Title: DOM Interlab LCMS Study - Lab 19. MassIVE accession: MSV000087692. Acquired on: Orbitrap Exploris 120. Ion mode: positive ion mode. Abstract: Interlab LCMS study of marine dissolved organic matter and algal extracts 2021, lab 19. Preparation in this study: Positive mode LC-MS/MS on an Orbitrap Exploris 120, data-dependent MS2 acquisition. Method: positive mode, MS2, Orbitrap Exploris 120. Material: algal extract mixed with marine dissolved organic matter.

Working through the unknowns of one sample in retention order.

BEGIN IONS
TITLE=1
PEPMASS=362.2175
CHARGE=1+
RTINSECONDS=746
55.054 178 C4H7+
59.049 210 C3H7O+
69.070 179 C5H9+
71.049 198 C4H7O+
81.070 195 C6H9+
83.086 183 C6H11+
85.065 193 C5H9O+
95.085 307 C7H11+
97.065 999 C6H9O+
99.044 993 C5H7O2+
99.080 259 C6H11O+
101.060 497 C5H9O2+
107.085 188 C8H11+
109.065 320 C7H9O+
109.101 221 C8H13+
111.044 195 C6H7O2+
111.080 359 C7H11O+
113.060 667 C6H9O2+
115.075 307 C6H11O2+
121.101 171
123.080 472
123.117 161 C9H15+
125.060 173 C7H9O2+
125.096 172 C8H13O+
137.096 157
157.086 193 C8H13O3+
169.086 174 C9H13O3+
202.078 477
END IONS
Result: Ion C17H32NO7+, likely [M+NH4]+ of C17H28O7; structure open. Estimated probability 0.86.

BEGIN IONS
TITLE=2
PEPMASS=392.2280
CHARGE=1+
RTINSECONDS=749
55.054 159 C4H7+
57.034 163 C3H5O+
59.049 170 C3H7O+
69.070 205 C5H9+
71.049 131 C4H7O+
81.070 135 C6H9+
85.065 136 C5H9O+
89.060 148 C4H9O2+
95.085 247 C7H11+
97.065 999 C6H9O+
99.044 683 C5H7O2+
99.080 198 C6H11O+
101.060 436 C5H9O2+
107.085 138 C8H11+
109.065 292 C7H9O+
109.101 197 C8H13+
111.044 155 C6H7O2+
111.080 286 C7H11O+
113.060 627 C6H9O2+
115.075 410 C6H11O2+
121.101 158
123.080 407
125.060 132 C7H9O2+
127.075 133 C7H11O2+
137.096 160
157.086 139 C8H13O3+
169.086 171 C9H13O3+
202.078 447
END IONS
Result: Ion C18H34NO8+, likely [M+NH4]+ of C18H30O8; structure open. Estimated probability 0.82.

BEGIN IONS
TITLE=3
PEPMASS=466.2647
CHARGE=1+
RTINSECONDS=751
55.054 204 C4H7+
59.049 230 C3H7O+
69.070 331 C5H9+
71.049 172 C4H7O+
73.065 130 C4H9O+
81.070 197 C6H9+
83.086 217 C6H11+
85.065 148 C5H9O+
87.044 187 C4H7O2+
95.049 146 C6H7O+
95.085 471 C7H11+
97.065 999 C6H9O+
97.101 154 C7H13+
99.044 694 C5H7O2+
99.080 150 C6H11O+
101.060 377 C5H9O2+
109.065 275 C7H9O+
109.101 348 C8H13+
111.080 318 C7H11O+
113.060 535 C6H9O2+
115.075 312 C6H11O2+
121.101 187
123.080 426
123.117 194 C9H15+
125.060 168 C7H9O2+
131.070 214 C6H11O3+
137.096 146
202.078 612
END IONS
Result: Ion C21H40NO10+, likely [M+NH4]+ of C21H36O10; structure open. Estimated probability 0.76.

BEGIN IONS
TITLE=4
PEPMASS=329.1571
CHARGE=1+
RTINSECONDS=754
64.016 43
80.023 72
83.010 25 C2H4NaO2+
95.047 66 C4H8NaO+
95.085 33 C7H11+
97.065 54 C6H9O+
99.044 38 C5H7O2+
101.060 27 C5H9O2+
109.101 37 C8H13+
111.080 28 C7H11O+
113.060 50 C6H9O2+
121.062 24 C6H10NaO+
121.101 32
123.042 199 C5H8NaO2+
123.080 46
125.021 45 C4H6NaO3+
136.050 26
137.057 229 C6H10NaO2+
138.065 73
165.052 55 C7H10NaO3+
181.084 125 C8H14NaO3+
183.063 310 C7H12NaO4+
197.078 204 C8H14NaO4+
202.078 206
203.081 25
239.089 30 C10H16NaO5+ (loss of C4H10O2)
255.120 470 C11H20NaO5+ (loss of C3H6O2)
329.157 999 C14H26NaO7+ (precursor)
END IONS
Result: Ion C14H26NaO7+, likely [M+Na]+ of C14H26O7; structure open. Estimated probability 0.81.

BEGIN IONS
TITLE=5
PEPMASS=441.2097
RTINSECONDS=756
69.045 157
95.085 211 C7H11+
97.065 318 C6H9O+
99.044 161 C5H7O2+
101.060 122 C5H9O2+
109.101 230 C8H13+
111.080 150 C7H11O+
113.060 167 C6H9O2+
121.062 175 C6H10NaO+
123.042 999 C5H8NaO2+
123.080 337
137.057 279 C6H10NaO2+
181.083 331 C8H14NaO3+
183.063 189 C7H12NaO4+
193.083 278 C9H14NaO3+
195.099 188 C9H16NaO3+
197.078 325 C8H14NaO4+
202.078 538
209.078 180 C9H14NaO4+
235.130 152 C12H20NaO3+
237.110 280 C11H18NaO4+
251.125 197 C12H20NaO4+
253.105 171 C11H18NaO5+
255.120 208 C11H20NaO5+
295.151 120 C14H24NaO5+
311.147 142 C14H24NaO6+
367.173 145 C17H28NaO7+ (loss of C3H6O2)
441.209 758 C20H34NaO9+ (precursor)
END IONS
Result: Ion C20H34NaO9+, likely [M+Na]+ of C20H34O9; structure open. Estimated probability 0.89.

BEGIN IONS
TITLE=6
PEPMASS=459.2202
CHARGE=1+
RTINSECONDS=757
83.086 98 C6H11+
95.086 161 C7H11+
97.065 161 C6H9O+
109.101 187 C8H13+
113.060 97 C6H9O2+
123.042 999 C5H8NaO2+
123.080 141
123.117 161 C9H15+
137.057 438 C6H10NaO2+
138.065 111
179.068 119 C8H12NaO3+
181.083 242 C8H14NaO3+
183.063 258 C7H12NaO4+
195.099 127 C9H16NaO3+
197.078 454 C8H14NaO4+
202.078 393
211.094 122 C9H16NaO4+
237.110 193 C11H18NaO4+
251.125 101 C12H20NaO4+
253.105 120 C11H18NaO5+
255.120 436 C11H20NaO5+
269.136 250 C12H22NaO5+
291.078 113
311.146 132 C14H24NaO6+
329.157 195 C14H26NaO7+
347.141 104
403.203 246
459.220 596 C20H36NaO10+ (precursor)
END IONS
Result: Ion C20H36NaO10+, likely [M+Na]+ of C20H36O10; structure open. Estimated probability 0.76.

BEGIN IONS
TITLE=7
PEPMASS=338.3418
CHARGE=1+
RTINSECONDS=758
55.054 133 C4H7+
57.070 309 C4H9+
67.054 91 C5H7+
69.070 408 C5H9+
71.086 263 C5H11+
81.070 271 C6H9+
83.086 539 C6H11+
85.101 135 C6H13+
95.085 321 C7H11+
97.065 132 C6H9O+
97.101 502 C7H13+
100.076 153 C5H10NO+
107.085 132 C8H11+
109.101 223 C8H13+
111.080 143 C7H11O+
111.117 257 C8H15+
114.091 212 C6H12NO+
121.101 215
123.117 135 C9H15+
125.096 100 C8H13O+
128.107 135 C7H14NO+
135.117 235 C10H15+
139.112 93 C9H15O+
149.132 180 C11H17+
202.078 289
303.305 281 C22H39+ (loss of H2O + NH3)
321.315 320 C22H41O+ (loss of NH3)
338.342 999 C22H44NO+ (precursor)
END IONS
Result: Ion C22H44NO+, likely [M+H]+ of C22H43NO; structure open. Class: Fatty Acyls. Estimated probability 0.95.

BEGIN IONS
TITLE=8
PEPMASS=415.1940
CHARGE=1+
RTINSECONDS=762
69.045 119
69.070 121 C5H9+
95.086 163 C7H11+
97.065 285 C6H9O+
99.044 179 C5H7O2+
101.060 130 C5H9O2+
109.101 167 C8H13+
113.060 223 C6H9O2+
121.101 117
123.042 864 C5H8NaO2+
123.080 223
123.117 99 C9H15+
137.057 296 C6H10NaO2+
181.083 135 C8H14NaO3+
183.063 144 C7H12NaO4+
193.084 239 C9H14NaO3+
195.099 116 C9H16NaO3+
197.078 326 C8H14NaO4+
202.078 390
207.099 148 C10H16NaO3+
209.078 673 C9H14NaO4+
211.094 138 C9H16NaO4+
223.094 239 C10H16NaO4+
255.120 725 C11H20NaO5+
267.120 304 C12H20NaO5+
283.115 201 C12H20NaO6+
341.157 147 C15H26NaO7+ (loss of C3H6O2)
415.194 999 C18H32NaO9+ (precursor)
END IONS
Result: Ion C18H32NaO9+, likely [M+Na]+ of C18H32O9; structure open. Estimated probability 0.78.

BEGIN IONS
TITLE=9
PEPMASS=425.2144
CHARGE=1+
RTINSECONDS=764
69.070 127 C5H9+
95.085 172 C7H11+
97.065 235 C6H9O+
101.060 118 C5H9O2+
109.101 196 C8H13+
113.060 131 C6H9O2+
121.062 114 C6H10NaO+
121.101 137
123.042 604 C5H8NaO2+
123.080 222
137.057 207 C6H10NaO2+
177.088 137 C9H14NaO2+
179.068 129 C8H12NaO3+
181.083 271 C8H14NaO3+
193.084 176 C9H14NaO3+
195.099 132 C9H16NaO3+
197.078 117 C8H14NaO4+
202.078 557
209.078 162 C9H14NaO4+
223.094 129 C10H16NaO4+
235.131 129 C12H20NaO3+
237.110 317 C11H18NaO4+
251.125 133 C12H20NaO4+
277.141 141 C14H22NaO4+
293.136 142 C14H22NaO5+
295.152 171 C14H24NaO5+
351.178 130 C17H28NaO6+ (loss of C3H6O2)
425.215 999 C20H34NaO8+ (precursor)
END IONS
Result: Tentative composition C20H34NaO8+. Estimated probability 0.58.

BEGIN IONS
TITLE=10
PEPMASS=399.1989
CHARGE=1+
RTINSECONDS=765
83.086 81 C6H11+
95.085 135 C7H11+
97.065 181 C6H9O+
101.060 80 C5H9O2+
109.101 93 C8H13+
113.060 142 C6H9O2+
121.101 78
123.042 488 C5H8NaO2+
123.080 165
123.117 77 C9H15+
137.057 169 C6H10NaO2+
137.096 76
181.084 182 C8H14NaO3+
183.063 207 C7H12NaO4+
193.083 326 C9H14NaO3+
195.099 102 C9H16NaO3+
197.078 163 C8H14NaO4+
202.078 471
207.099 148 C10H16NaO3+
209.078 230 C9H14NaO4+
211.094 87 C9H16NaO4+
223.094 86 C10H16NaO4+
237.110 85 C11H18NaO4+
251.125 185 C12H20NaO4+
255.120 268 C11H20NaO5+
267.120 334 C12H20NaO5+
311.147 90 C14H24NaO6+ (loss of C4H8O2)
399.199 999 C18H32NaO8+ (precursor)
END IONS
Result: Ion C18H32NaO8+, likely [M+Na]+ of C18H32O8; structure open. Estimated probability 0.88.

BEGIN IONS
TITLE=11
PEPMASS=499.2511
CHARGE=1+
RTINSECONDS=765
69.045 177
95.086 177 C7H11+
97.065 248 C6H9O+
99.044 173 C5H7O2+
109.101 181 C8H13+
123.042 999 C5H8NaO2+
123.080 178
137.057 329 C6H10NaO2+
177.088 140 C9H14NaO2+
179.068 152 C8H12NaO3+
181.083 403 C8H14NaO3+
183.063 153 C7H12NaO4+
193.083 151 C9H14NaO3+
195.099 224 C9H16NaO3+
197.078 279 C8H14NaO4+
202.078 928
209.078 171 C9H14NaO4+
221.115 134 C11H18NaO3+
235.130 168 C12H20NaO3+
237.110 303 C11H18NaO4+
251.125 155 C12H20NaO4+
253.104 136 C11H18NaO5+
255.120 268 C11H20NaO5+
295.152 154 C14H24NaO5+
309.167 134 C15H26NaO5+
351.178 153 C17H28NaO6+
369.188 152 C17H30NaO7+
499.252 914 C23H40NaO10+ (precursor)
END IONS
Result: Ion C23H40NaO10+, likely [M+Na]+ of C23H40O10; structure open. Estimated probability 0.76.

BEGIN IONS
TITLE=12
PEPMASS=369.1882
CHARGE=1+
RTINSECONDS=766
69.070 77 C5H9+
95.086 125 C7H11+
97.065 119 C6H9O+
99.044 88 C5H7O2+
109.065 74 C7H9O+
109.101 160 C8H13+
113.060 109 C6H9O2+
121.101 96
123.042 557 C5H8NaO2+
123.080 211
123.117 85 C9H15+
137.057 127 C6H10NaO2+
137.096 83
177.088 100 C9H14NaO2+
179.068 96 C8H12NaO3+
179.104 72 C9H16NaO2+
181.083 235 C8H14NaO3+
183.063 263 C7H12NaO4+
195.099 89 C9H16NaO3+
197.078 148 C8H14NaO4+
202.078 334
209.078 334 C9H14NaO4+
221.115 145 C11H18NaO3+
223.094 90 C10H16NaO4+
237.110 363 C11H18NaO4+
255.120 89 C11H20NaO5+
295.152 182 C14H24NaO5+ (loss of C3H6O2)
369.189 999 C17H30NaO7+ (precursor)
END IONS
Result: Ion C17H30NaO7+, likely [M+Na]+ of C17H30O7; structure open. Estimated probability 0.81.

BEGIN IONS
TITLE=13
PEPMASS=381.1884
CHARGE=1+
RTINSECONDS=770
69.070 188 C5H9+
81.070 103 C6H9+
83.086 133 C6H11+
95.085 266 C7H11+
97.065 193 C6H9O+
97.101 102 C7H13+
99.044 96 C5H7O2+
107.085 94 C8H11+
109.065 90 C7H9O+
109.101 403 C8H13+
111.080 126 C7H11O+
113.060 110 C6H9O2+
115.075 90 C6H11O2+
121.101 173
123.042 200 C5H8NaO2+
123.080 219
123.117 202 C9H15+
137.096 139
151.148 121 C11H19+
181.083 90 C8H14NaO3+
193.083 204 C9H14NaO3+
202.078 192
209.078 260 C9H14NaO4+
223.094 90 C10H16NaO4+
237.110 87 C11H18NaO4+
307.152 108 C15H24NaO5+ (loss of C3H6O2)
363.326 176
381.188 999 C18H30NaO7+ (precursor)
END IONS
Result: Ion C18H30NaO7+, likely [M+Na]+ of C18H30O7; structure open. Estimated probability 0.78.

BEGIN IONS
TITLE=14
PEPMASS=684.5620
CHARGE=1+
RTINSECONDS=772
73.065 83 C4H9O+
81.070 99 C6H9+
83.086 195 C6H11+
85.101 212 C6H13+
87.044 98 C4H7O2+
89.060 999
95.086 216 C7H11+
97.065 288 C6H9O+
97.101 155 C7H13+
99.044 194 C5H7O2+
101.060 92 C5H9O2+
109.065 84 C7H9O+
109.101 194 C8H13+
111.080 102 C7H11O+
111.117 103 C8H15+
113.060 149 C6H9O2+
115.075 90 C6H11O2+
117.091 82 C6H13O2+
121.101 106
123.042 172
123.080 249
123.117 132 C9H15+
130.086 88
133.086 577
177.112 192
202.078 187
667.535 124 C36H75O10+ (loss of NH3)
684.562 148 C36H78NO10+ (precursor)
END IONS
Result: Ion C36H78NO10+, likely [M+NH4]+ of C36H74O10; structure open. Estimated probability 0.82.
Ranked candidates for C36H74O10 [M+NH4]+: CCCCCCCCCCCCCCCCCCOCCOCCOCCOCCOCCOCCOCCOCCOCCO 0.30; CCCCCCCCCCOCCOCCOCCOCCOCCOCCOCCOCCOCCOCCCCCCCC 0.03; not listed 0.67

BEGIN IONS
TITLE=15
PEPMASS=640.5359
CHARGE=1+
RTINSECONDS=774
69.070 113 C5H9+
71.086 218 C5H11+
73.065 106 C4H9O+
81.070 80 C6H9+
83.085 136 C6H11+
85.101 211 C6H13+
89.060 999
95.085 173 C7H11+
97.065 247 C6H9O+
97.101 114 C7H13+
99.044 206 C5H7O2+
101.060 108 C5H9O2+
107.085 68 C8H11+
109.101 177 C8H13+
111.080 103 C7H11O+
113.060 169 C6H9O2+
115.075 85 C6H11O2+
121.101 73
123.042 136
123.080 205
123.117 105 C9H15+
130.086 86
133.086 544
137.096 76
177.112 198
202.078 212
283.263 194 C18H35O2+
623.509 133 C34H71O9+ (loss of NH3)
END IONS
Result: Tentatively CCCCCCCCCCCCCCCCCCOCCOCCOCCOCCOCCOCCOCCOCCO or a related isomer (C34H70O9, [M+NH4]+). Class: Organooxygen compounds. Estimated probability 0.68.
Ranked candidates for C34H70O9 [M+NH4]+: CCCCCCCCCCCCCCCCCCOCCOCCOCCOCCOCCOCCOCCOCCO 0.68; not listed 0.32

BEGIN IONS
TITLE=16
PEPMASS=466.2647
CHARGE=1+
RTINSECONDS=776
55.054 165 C4H7+
57.033 158 C3H5O+
59.049 203 C3H7O+
69.070 325 C5H9+
71.049 152 C4H7O+
73.065 130 C4H9O+
81.070 179 C6H9+
83.086 207 C6H11+
85.028 160 C4H5O2+
87.044 136 C4H7O2+
89.060 145 C4H9O2+
93.070 129 C7H9+
95.086 328 C7H11+
97.065 999 C6H9O+
99.044 690 C5H7O2+
99.080 182 C6H11O+
101.060 360 C5H9O2+
109.065 277 C7H9O+
109.101 263 C8H13+
111.080 286 C7H11O+
113.060 565 C6H9O2+
115.075 400 C6H11O2+
121.101 171
123.080 441
125.060 128 C7H9O2+
131.070 200 C6H11O3+
169.086 141 C9H13O3+
202.078 511
END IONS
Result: Ion C21H40NO10+, likely [M+NH4]+ of C21H36O10; structure open. Estimated probability 0.76.

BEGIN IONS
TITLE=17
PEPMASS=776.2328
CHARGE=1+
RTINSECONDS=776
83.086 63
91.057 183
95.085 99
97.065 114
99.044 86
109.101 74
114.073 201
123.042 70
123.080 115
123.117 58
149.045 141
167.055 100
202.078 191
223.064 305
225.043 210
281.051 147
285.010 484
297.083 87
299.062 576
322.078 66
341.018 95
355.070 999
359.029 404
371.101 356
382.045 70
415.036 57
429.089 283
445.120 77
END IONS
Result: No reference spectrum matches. No confident formula. Low-mass fragments fit 149.045 C5H9O5+, 123.117 C9H15+, 109.101 C8H13+, 99.044 C5H7O2+, 97.065 C6H9O+, 95.085 C7H11+, 83.086 C6H11+.

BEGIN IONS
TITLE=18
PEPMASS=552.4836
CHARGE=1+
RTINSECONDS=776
59.049 84 C3H7O+
69.070 133 C5H9+
71.086 273 C5H11+
73.065 74 C4H9O+
81.070 69 C6H9+
83.086 111 C6H11+
85.101 211 C6H13+
89.060 999
95.085 129 C7H11+
97.065 261 C6H9O+
97.101 95 C7H13+
99.044 191 C5H7O2+
101.060 121 C5H9O2+
109.065 69 C7H9O+
109.101 146 C8H13+
111.080 74 C7H11O+
113.060 122 C6H9O2+
115.075 77 C6H11O2+
123.042 124
123.080 167
123.117 85 C9H15+
130.086 78
133.086 538
177.112 151
202.078 224
283.175 143 C12H27O7+
535.457 224 C30H63O7+ (loss of NH3)
535.509 92
END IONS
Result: Tentatively CCCCCCCCCCCCCCCCCCOCCOCCOCCOCCOCCOCCO or a related isomer (C30H62O7, [M+NH4]+). Estimated probability 0.51.
Ranked candidates for C30H62O7 [M+NH4]+: CCCCCCCCCCCCCCCCCCOCCOCCOCCOCCOCCOCCO 0.37; not listed 0.63

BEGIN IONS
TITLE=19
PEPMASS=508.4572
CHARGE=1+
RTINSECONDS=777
57.070 209 C4H9+
59.049 88 C3H7O+
69.070 101 C5H9+
71.086 266 C5H11+
73.065 82 C4H9O+
81.070 68 C6H9+
83.085 92 C6H11+
85.101 178 C6H13+
89.060 999
95.085 99 C7H11+
97.065 305 C6H9O+
97.101 75 C7H13+
99.044 211 C5H7O2+
101.060 105 C5H9O2+
109.065 65 C7H9O+
109.101 72 C8H13+
111.080 96 C7H11O+
113.060 129 C6H9O2+
115.075 59 C6H11O2+
123.042 58
123.080 147
123.117 56 C9H15+
130.086 76
133.086 539
177.112 119
202.078 286
239.149 216 C10H23O6+
491.430 270 C28H59O6+ (loss of NH3)
END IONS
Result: Tentatively 2-[2-[2-[2-(2-octadecoxyethoxy)ethoxy]ethoxy]ethoxy]ethanol, CCCCCCCCCCCCCCCCCCOCCOCCOCCOCCOCCO or a related isomer (C28H58O6, [M+NH4]+). Estimated probability 0.51.
Ranked candidates for C28H58O6 [M+NH4]+: 2-[2-[2-[2-(2-octadecoxyethoxy)ethoxy]ethoxy]ethoxy]ethanol, CCCCCCCCCCCCCCCCCCOCCOCCOCCOCCOCCO 0.32; not listed 0.68
